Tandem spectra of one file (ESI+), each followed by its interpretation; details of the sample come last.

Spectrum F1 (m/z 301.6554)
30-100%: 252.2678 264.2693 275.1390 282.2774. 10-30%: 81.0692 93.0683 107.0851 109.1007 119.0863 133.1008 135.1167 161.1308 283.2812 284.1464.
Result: By mass alone: 81.0692 C6H9+. No confident formula. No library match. Observed at 6.1 min.

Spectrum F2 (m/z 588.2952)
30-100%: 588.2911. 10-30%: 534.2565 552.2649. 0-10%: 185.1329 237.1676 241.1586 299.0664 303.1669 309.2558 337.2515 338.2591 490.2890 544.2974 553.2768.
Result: Losses from the precursor: 2 H2O to 552.2649, CO2 to 544.2974, 3 H2O to 534.2565. No confident formula. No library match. Observed at 5.5 min.

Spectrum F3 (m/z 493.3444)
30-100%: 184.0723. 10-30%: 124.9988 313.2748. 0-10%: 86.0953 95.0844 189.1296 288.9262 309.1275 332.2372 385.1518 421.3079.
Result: Losses from the precursor: C6H12O6 to 313.2748. By mass alone: 95.0844 C7H11+, 86.0953 C5H12N+. No confident formula. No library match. Observed at 6.4 min.

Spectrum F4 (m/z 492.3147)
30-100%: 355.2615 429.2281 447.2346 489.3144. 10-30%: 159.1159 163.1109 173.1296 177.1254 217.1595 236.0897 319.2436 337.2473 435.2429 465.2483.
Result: By mass alone: 159.1159 C12H15+. No confident formula. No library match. Observed at 5.6 min.

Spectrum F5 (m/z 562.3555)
30-100%: 562.3499 [C33H49NNaO5+ precursor]. 10-30%: 188.0666 [C9H11NNaO2+] 544.3405. 0-10%: 215.1750 391.2454 455.2827 465.1219 548.2806.
Result: Likely Phenylalanine conjugated chenodeoxycholic acid, CC(CCC(=O)NC(Cc1ccccc1)C(=O)O)C1CCC2C3C(O)CC4CC(O)CCC4(C)C3CCC12C or a close isomer (C33H49NO5, [M+Na]+). Class: Steroids and steroid derivatives. This scan alone may not settle the call. Estimated probability 0.77. Observed at 6.2 min.

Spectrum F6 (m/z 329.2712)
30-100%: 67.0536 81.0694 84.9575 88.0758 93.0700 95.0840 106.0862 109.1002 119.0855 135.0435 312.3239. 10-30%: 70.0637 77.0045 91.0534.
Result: By mass alone: 119.0855 C9H11+, 109.1002 C8H13+, 106.0862 C4H12NO2+, 93.0700 C7H9+, 91.0534 C7H7+, 88.0758 C4H10NO+, 81.0694 C6H9+, 70.0637 C4H8N+, 67.0536 C5H7+. No confident formula. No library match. Observed at 6.5 min.

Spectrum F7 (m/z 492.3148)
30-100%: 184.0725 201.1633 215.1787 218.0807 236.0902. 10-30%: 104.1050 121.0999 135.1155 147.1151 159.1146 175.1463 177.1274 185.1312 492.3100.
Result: By mass alone: 135.1155 C10H15+, 121.0999 C9H13+. No confident formula. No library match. Observed at 6.1 min.

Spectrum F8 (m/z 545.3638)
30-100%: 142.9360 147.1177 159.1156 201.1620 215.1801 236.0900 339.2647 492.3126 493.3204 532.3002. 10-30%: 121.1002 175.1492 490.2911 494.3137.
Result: By mass alone: 159.1156 C12H15+, 121.1002 C9H13+. No confident formula. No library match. Observed at 6.1 min.

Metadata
Organism or sample type: Homo sapiens
Mass spectrometer: maXis
Preparation in this study: Fecal extracts analysed by C18 reversed-phase UHPLC coupled to a high-resolution Q-Exactive mass spectrometer.
Clinical group: Crohn's disease
Material: feces
Data set: IBD Severity Part 2 Human Samples
Accession: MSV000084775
